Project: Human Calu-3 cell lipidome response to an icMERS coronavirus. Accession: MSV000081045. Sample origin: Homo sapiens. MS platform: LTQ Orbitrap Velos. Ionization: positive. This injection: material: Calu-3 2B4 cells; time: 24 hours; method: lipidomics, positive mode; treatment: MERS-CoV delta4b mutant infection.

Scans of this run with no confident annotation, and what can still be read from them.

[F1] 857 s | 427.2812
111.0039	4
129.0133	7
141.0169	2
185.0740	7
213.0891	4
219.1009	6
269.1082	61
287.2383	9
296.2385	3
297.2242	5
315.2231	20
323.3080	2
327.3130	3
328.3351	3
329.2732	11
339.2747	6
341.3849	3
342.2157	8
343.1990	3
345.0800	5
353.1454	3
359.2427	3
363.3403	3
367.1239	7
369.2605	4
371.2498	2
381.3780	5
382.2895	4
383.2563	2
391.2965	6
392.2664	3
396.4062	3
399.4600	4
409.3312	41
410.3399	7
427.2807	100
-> Best ion formula, uncertain: C27H39O4+. A better scan would help confirm this. Some main peaks are unassigned, so the spectrum may be mixed.

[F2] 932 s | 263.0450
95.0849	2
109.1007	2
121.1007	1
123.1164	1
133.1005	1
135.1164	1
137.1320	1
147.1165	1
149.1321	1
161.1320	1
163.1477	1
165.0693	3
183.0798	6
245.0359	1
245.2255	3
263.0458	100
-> Precursor loses H2O to 245.0359, HPO3 to 183.0798, H3PO4 to 165.0693.

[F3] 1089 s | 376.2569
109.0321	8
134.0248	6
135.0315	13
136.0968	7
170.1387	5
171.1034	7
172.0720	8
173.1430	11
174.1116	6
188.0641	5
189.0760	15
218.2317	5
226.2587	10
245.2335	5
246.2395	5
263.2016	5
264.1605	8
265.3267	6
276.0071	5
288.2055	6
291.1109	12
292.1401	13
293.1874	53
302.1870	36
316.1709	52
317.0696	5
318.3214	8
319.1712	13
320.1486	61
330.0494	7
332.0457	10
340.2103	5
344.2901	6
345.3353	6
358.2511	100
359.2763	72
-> Low-mass fragments fit 174.1116 C8H16NO3+, 136.0968 C5H14NO3+.

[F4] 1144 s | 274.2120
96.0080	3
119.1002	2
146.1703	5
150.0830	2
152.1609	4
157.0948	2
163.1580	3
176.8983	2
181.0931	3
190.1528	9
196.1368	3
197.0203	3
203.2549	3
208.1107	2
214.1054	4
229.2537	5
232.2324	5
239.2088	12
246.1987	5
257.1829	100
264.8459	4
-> Best ion formula, uncertain: C16H29NNaO+. This ion alone may not settle the call.

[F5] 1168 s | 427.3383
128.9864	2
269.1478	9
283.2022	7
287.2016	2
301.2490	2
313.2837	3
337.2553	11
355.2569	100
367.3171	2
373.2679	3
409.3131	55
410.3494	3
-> Best ion formula, uncertain: C25H47O5+. A better scan would help confirm this. Some main peaks are unassigned, so the spectrum may be mixed.

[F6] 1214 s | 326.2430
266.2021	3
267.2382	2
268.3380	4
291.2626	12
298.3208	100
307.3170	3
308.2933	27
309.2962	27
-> Ion formula C20H33NNaO+; adduct and structure open. This ion alone may not settle the call. Some main peaks are unassigned, so the spectrum may be mixed.

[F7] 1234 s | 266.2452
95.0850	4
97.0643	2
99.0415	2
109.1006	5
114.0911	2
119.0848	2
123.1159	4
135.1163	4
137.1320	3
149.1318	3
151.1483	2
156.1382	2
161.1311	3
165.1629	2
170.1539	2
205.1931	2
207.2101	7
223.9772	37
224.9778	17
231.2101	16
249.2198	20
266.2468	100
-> Ion formula C17H32NO+; adduct and structure open. (p = 0.97).
Peak formulas, by exact mass: m/z 95.0850 C7H11+ | m/z 97.0643 C6H9O+ | m/z 109.1006 C8H13+ | m/z 114.0911 C6H12NO+ | m/z 119.0848 C9H11+ | m/z 123.1159 C9H15+ | m/z 135.1163 C10H15+ | m/z 137.1320 C10H17+ | m/z 149.1318 C11H17+ | m/z 151.1483 C11H19+ | m/z 156.1382 C9H18NO+ | m/z 165.1629 C12H21+ | m/z 170.1539 C10H20NO+ (C7H12 lost) | m/z 207.2101 C15H27+ (C2H5NO lost) | m/z 231.2101 C17H27+ (H2O + NH3 lost) | m/z 249.2198 C17H29O+ (NH3 lost) | m/z 266.2468 C17H32NO+ precursor

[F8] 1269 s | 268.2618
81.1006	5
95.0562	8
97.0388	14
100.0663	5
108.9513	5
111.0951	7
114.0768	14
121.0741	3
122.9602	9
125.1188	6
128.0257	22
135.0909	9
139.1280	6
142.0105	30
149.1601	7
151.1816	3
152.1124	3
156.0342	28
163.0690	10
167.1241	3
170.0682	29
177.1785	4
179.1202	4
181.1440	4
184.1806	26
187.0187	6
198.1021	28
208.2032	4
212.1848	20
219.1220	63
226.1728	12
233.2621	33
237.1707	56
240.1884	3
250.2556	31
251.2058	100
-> Best ion formula, uncertain: C17H34NO+. A better scan would help confirm this. Some main peaks are unassigned, so the spectrum may be mixed.

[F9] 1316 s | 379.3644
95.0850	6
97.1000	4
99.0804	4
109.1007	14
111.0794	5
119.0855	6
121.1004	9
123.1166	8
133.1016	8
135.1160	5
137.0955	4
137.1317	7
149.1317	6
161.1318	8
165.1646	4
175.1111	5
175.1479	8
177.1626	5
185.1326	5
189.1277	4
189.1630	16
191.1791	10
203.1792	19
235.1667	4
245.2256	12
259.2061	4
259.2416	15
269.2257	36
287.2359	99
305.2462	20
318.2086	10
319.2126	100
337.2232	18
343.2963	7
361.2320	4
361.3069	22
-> Low-mass fragments fit 161.1318 C12H17+, 149.1317 C11H17+, 137.1317 C10H17+, 123.1166 C9H15+, 121.1004 C9H13+, 119.0855 C9H11+, 109.1007 C8H13+, 95.0850 C7H11+.

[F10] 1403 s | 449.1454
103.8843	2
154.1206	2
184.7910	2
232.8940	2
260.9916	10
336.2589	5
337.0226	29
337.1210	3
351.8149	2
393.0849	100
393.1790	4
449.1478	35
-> Precursor loses C4H8 to 393.0849. Tentative formulas, best first: C20H25N4O6S+, score 0.45.

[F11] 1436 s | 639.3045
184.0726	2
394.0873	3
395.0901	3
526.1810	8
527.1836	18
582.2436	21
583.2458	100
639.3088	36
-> Precursor loses C4H8 to 583.2458. Tentative formulas, best first: C43H43O5+, score 0.08.

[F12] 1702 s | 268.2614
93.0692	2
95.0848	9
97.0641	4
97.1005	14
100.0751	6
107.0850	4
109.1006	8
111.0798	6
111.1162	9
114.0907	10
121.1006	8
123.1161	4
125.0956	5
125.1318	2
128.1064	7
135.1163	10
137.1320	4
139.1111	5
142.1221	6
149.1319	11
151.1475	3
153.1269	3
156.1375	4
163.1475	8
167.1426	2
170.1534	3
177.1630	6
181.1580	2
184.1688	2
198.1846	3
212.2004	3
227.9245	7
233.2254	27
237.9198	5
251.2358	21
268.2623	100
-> Likely the lipid FA 17:1 amide (C17H33NO, [M+H]+). (p = 0.81).
Peak formulas, by exact mass: m/z 93.0692 C7H9+ | m/z 95.0848 C7H11+ | m/z 97.0641 C6H9O+ | m/z 97.1005 C7H13+ | m/z 100.0751 C5H10NO+ | m/z 107.0850 C8H11+ | m/z 109.1006 C8H13+ | m/z 111.0798 C7H11O+ | m/z 111.1162 C8H15+ | m/z 114.0907 C6H12NO+ | m/z 121.1006 C9H13+ | m/z 123.1161 C9H15+ | m/z 125.0956 C8H13O+ | m/z 125.1318 C9H17+ | m/z 128.1064 C7H14NO+ | m/z 135.1163 C10H15+ | m/z 137.1320 C10H17+ | m/z 139.1111 C9H15O+ | m/z 142.1221 C8H16NO+ | m/z 151.1475 C11H19+ | m/z 153.1269 C10H17O+ | m/z 156.1375 C9H18NO+ | m/z 167.1426 C11H19O+ | m/z 170.1534 C10H20NO+ (C7H14 lost) | m/z 181.1580 C12H21O+ (C5H13N lost) | m/z 184.1688 C11H22NO+ (C6H12 lost) | m/z 198.1846 C12H24NO+ (C5H10 lost) | m/z 212.2004 C13H26NO+ (C4H8 lost) | m/z 233.2254 C17H29+ (H2O + NH3 lost) | m/z 251.2358 C17H31O+ (NH3 lost) | m/z 268.2623 C17H34NO+ precursor

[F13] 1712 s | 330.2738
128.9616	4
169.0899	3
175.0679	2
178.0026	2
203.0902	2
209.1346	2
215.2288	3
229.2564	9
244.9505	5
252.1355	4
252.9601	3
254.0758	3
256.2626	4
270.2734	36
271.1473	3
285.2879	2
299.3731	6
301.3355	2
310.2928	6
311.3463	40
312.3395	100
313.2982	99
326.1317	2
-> Best ion formula, uncertain: C20H37NNaO+. This ion alone may not settle the call. Some main peaks are unassigned, so the spectrum may be mixed.

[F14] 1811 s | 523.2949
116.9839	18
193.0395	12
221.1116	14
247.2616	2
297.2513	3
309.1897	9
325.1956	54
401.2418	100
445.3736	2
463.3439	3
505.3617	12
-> Tentative formulas, best first: C25H44N2NaO8+, score 0.27.

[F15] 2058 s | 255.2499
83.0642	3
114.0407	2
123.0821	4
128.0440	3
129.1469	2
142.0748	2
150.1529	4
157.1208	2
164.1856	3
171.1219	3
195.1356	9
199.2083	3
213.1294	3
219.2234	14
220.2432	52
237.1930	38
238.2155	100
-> Best ion formula, uncertain: C16H32NO+. The selected precursor is its M+1 isotope peak.

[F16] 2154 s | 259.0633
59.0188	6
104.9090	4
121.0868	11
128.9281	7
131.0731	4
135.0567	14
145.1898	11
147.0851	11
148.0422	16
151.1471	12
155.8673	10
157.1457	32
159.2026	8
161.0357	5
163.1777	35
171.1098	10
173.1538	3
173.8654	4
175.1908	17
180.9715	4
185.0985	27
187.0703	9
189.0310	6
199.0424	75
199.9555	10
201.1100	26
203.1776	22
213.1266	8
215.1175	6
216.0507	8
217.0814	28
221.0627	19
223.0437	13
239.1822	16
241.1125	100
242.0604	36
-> Precursor loses 2 H2O to 223.0437, C2H4O2 to 199.0424.
